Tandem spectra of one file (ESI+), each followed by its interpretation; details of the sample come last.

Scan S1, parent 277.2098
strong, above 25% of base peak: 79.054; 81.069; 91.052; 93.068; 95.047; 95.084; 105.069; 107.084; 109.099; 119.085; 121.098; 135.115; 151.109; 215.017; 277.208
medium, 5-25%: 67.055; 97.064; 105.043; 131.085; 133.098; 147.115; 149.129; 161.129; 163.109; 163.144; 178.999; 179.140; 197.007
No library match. No confident formula. Small ions: 67.055 C5H7+. It comes off at 403 s.

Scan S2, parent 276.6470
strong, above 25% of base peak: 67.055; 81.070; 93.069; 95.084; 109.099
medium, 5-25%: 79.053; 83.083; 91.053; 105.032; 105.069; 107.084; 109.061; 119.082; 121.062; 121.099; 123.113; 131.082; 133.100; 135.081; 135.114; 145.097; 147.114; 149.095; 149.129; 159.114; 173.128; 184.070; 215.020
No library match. No confident formula. Small ions: 67.055 C5H7+. It comes off at 392 s.

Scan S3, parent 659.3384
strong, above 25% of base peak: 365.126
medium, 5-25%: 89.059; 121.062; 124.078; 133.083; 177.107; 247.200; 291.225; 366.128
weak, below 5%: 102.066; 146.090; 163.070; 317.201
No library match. No confident formula. Small ions: 124.078 C7H10NO+, 89.059 C4H9O2+. It comes off at 410 s.

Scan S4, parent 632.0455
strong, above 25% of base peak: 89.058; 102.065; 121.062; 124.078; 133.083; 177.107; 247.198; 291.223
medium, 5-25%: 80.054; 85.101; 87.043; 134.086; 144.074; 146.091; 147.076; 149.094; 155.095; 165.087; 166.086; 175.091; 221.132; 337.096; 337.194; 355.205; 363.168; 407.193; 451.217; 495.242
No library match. No confident formula. Small ions: 147.076 C5H11N2O3+, 102.065 C3H8N3O+, 85.101 C6H13+. It comes off at 412 s.

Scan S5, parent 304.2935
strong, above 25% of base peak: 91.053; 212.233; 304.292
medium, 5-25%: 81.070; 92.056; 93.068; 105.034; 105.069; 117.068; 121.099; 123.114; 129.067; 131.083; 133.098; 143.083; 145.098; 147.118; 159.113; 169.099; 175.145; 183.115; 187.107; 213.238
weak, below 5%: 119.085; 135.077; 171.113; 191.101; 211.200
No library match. No confident formula. Small ions: 81.070 C6H9+. It comes off at 398 s.

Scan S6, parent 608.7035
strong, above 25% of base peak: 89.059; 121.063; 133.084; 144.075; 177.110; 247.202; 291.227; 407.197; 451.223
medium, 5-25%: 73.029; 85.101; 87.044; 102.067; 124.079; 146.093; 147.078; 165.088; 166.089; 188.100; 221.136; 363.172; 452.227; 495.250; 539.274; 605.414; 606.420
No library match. No confident formula. Small ions: 89.059 C4H9O2+, 87.044 C4H7O2+, 85.101 C6H13+, 73.029 C3H5O2+. Often a marker: 89.059 (polyethylene glycol unit); isomers are possible. It comes off at 413 s.

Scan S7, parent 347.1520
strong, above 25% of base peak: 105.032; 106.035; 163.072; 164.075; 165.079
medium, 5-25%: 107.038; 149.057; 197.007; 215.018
Ion formula probably C19H23O6+. The call may need more than this one scan. Much of the strong signal is not assigned to this ion. It comes off at 394 s.

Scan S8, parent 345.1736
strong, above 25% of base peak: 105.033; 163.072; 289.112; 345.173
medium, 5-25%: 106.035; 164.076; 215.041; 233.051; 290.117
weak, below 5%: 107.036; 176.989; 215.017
Ion formula probably C20H25O5+. The call may need more than this one scan. It comes off at 387 s.

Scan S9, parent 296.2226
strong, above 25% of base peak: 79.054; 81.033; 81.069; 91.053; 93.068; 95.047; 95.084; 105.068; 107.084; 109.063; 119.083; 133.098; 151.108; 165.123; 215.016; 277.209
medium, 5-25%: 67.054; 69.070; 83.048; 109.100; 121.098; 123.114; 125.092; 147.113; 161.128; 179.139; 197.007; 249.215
Composition C17H30NO3+; not identified further. A better scan would help confirm this. Much of the strong signal is not assigned to this ion. It comes off at 409 s.

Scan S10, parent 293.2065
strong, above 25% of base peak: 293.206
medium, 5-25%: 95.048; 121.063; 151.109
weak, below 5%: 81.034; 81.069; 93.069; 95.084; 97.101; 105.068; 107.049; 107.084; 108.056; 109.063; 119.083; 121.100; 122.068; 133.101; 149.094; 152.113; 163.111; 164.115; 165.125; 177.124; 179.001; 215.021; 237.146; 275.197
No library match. No confident formula. Precursor loses H2O to 275.197. Small ions: 97.101 C7H13+. It comes off at 377 s.

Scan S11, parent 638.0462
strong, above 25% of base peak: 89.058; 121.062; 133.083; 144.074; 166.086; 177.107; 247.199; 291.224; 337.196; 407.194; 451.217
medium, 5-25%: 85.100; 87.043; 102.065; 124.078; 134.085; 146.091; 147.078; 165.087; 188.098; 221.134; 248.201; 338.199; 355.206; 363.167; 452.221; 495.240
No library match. No confident formula. Small ions: 87.043 C4H7O2+, 85.100 C6H13+. It comes off at 412 s.

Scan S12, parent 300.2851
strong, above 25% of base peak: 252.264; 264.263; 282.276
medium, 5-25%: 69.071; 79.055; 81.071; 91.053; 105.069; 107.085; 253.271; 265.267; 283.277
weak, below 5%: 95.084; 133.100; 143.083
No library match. No confident formula. Precursor loses H2O to 282.276, 2 H2O to 264.263. Small ions: 81.071 C6H9+, 79.055 C6H7+, 69.071 C5H9+. It comes off at 378 s.

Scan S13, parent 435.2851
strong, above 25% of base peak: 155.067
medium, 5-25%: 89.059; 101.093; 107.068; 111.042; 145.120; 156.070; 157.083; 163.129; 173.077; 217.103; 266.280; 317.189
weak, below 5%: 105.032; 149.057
Ion formula probably C22H40N2NaO5+. Another ion of the same compound would help confirm this. Estimated probability 0.64. It comes off at 401 s.
Assigned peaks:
157.083: C6H14NaO3+
217.103: C17H13+

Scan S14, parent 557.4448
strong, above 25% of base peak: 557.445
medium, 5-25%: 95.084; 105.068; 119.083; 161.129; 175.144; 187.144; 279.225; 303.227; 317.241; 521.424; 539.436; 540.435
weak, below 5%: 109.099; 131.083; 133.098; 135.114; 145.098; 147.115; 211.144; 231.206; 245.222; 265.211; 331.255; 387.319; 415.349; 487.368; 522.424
Possibly a dimer of the ion at 279.225. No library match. No confident formula. Precursor loses H2O to 539.436, 2 H2O to 521.424. It comes off at 395 s.

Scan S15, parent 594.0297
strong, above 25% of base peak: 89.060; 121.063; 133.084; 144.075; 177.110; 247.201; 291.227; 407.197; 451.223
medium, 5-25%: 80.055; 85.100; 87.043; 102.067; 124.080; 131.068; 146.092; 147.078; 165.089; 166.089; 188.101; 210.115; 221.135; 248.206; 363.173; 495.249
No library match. No confident formula. Small ions: 89.060 C4H9O2+, 87.043 C4H7O2+, 85.100 C6H13+. Often a marker: 89.060 (polyethylene glycol unit); isomers are possible. It comes off at 413 s.

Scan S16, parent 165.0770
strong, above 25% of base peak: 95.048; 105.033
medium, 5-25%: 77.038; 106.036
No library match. Ranked ion formulas (unconfirmed): C7H9N4O+ (71% of fragment height). It comes off at 408 s.

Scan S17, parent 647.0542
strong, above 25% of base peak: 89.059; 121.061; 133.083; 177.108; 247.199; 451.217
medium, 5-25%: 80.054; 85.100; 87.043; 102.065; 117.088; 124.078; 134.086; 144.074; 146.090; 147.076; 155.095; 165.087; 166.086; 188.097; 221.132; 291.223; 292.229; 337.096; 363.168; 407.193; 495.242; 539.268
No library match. No confident formula. Small ions: 147.076 C5H11N2O3+, 124.078 C7H10NO+, 102.065 C3H8N3O+, 87.043 C4H7O2+. It comes off at 411 s.

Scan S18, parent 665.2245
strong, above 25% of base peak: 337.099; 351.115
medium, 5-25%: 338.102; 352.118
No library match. Ranked ion formulas (unconfirmed): C35H37O13+ (100% of fragment height). It comes off at 380 s.

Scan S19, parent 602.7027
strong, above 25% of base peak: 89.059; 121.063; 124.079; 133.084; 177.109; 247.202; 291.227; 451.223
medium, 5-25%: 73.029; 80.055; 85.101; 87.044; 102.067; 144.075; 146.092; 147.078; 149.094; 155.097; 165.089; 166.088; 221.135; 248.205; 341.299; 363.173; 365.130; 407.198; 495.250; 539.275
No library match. No confident formula. Small ions: 146.092 C5H12N3O2+, 89.059 C4H9O2+, 87.044 C4H7O2+, 85.101 C6H13+, 73.029 C3H5O2+. Often a marker: 89.059 (polyethylene glycol unit); isomers are possible. It comes off at 413 s.

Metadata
Sample origin: Homo sapiens
Mass spectrometer: maXis
Preparation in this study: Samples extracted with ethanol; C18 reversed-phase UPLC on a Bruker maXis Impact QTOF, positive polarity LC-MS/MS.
Method: C18 RP-UPLC maXis Impact positive mode
Clinical group: healthy late preterm infant
Material: feces
Tags: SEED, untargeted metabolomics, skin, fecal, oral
